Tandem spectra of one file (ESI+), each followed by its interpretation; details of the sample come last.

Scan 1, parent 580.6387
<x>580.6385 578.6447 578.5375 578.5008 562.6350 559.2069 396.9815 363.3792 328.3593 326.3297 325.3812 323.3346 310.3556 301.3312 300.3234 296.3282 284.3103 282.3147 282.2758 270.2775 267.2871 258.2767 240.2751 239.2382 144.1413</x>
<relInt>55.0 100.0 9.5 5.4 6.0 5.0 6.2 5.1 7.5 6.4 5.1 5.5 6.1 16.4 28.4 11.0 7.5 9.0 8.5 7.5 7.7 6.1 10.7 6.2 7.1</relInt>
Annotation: Ion formula probably C39H82NO+. This scan alone may not settle the call. tR 10.8 min.

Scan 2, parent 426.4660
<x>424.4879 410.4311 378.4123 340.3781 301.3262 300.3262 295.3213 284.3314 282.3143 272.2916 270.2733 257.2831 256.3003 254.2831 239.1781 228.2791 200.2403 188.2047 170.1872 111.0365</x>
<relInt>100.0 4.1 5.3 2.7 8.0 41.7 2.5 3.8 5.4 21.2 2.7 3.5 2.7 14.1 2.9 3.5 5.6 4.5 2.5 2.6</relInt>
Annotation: Ion formula probably C28H60NO+. This scan alone may not settle the call. Much of the strong signal is not assigned to this ion. tR 10.8 min.

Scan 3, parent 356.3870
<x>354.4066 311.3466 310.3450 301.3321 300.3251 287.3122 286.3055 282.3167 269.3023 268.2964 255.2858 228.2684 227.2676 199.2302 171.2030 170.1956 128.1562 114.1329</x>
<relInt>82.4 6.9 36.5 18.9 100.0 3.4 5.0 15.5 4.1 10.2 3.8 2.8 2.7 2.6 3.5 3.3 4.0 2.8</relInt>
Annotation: Mass differences fit C2H6O to 310.3450, C4H8 to 300.3251. Formula: undetermined. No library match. tR 10.9 min.

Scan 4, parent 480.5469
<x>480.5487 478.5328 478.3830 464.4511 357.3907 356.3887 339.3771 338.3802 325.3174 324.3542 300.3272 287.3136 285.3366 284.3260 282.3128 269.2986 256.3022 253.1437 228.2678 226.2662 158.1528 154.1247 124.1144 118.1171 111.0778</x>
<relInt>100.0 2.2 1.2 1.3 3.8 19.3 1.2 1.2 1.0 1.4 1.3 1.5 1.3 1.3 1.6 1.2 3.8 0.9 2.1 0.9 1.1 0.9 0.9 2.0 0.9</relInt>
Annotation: Ion formula probably C33H70N+. This scan alone may not settle the call. tR 10.9 min.

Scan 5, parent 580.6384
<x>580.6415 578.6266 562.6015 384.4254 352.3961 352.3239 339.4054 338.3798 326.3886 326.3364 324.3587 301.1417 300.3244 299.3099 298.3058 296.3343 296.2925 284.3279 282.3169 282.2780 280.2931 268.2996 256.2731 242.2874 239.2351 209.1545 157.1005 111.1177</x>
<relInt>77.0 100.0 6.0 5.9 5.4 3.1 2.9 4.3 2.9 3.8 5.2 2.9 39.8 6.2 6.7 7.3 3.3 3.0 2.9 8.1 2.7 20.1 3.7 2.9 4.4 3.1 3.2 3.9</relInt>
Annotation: Ion formula probably C39H82NO+. This scan alone may not settle the call. tR 11.0 min.

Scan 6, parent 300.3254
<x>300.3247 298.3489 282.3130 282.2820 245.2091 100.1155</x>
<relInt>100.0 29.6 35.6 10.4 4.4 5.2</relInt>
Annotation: Ion formula C19H42NO+; adduct and structure open. This scan alone may not settle the call. tR 11.0 min.

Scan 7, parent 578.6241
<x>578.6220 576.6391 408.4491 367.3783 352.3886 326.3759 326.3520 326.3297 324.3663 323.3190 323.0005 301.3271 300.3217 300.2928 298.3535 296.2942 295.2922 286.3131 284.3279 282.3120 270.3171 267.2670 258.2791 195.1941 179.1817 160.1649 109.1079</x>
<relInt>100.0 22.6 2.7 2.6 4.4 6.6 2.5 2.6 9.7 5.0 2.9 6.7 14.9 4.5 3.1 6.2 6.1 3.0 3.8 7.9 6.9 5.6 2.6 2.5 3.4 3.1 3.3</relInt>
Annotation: Ion formula probably C39H80NO+. This scan alone may not settle the call. tR 11.0 min.

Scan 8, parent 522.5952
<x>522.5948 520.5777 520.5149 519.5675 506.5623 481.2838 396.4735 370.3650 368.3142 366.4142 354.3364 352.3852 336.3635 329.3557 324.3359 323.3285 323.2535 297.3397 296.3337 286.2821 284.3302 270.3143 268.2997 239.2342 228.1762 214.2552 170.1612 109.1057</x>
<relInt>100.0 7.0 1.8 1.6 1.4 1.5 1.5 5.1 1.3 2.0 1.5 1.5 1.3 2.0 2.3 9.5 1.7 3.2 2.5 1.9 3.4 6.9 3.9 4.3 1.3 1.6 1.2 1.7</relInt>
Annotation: Ion formula probably C36H76N+. tR 11.1 min.

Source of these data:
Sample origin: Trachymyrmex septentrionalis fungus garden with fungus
MS platform: maXis
Method: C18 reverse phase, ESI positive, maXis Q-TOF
Material: fungus garden
Extract: dichloromethane-methanol 2:1
Strain: JKS1884
Title: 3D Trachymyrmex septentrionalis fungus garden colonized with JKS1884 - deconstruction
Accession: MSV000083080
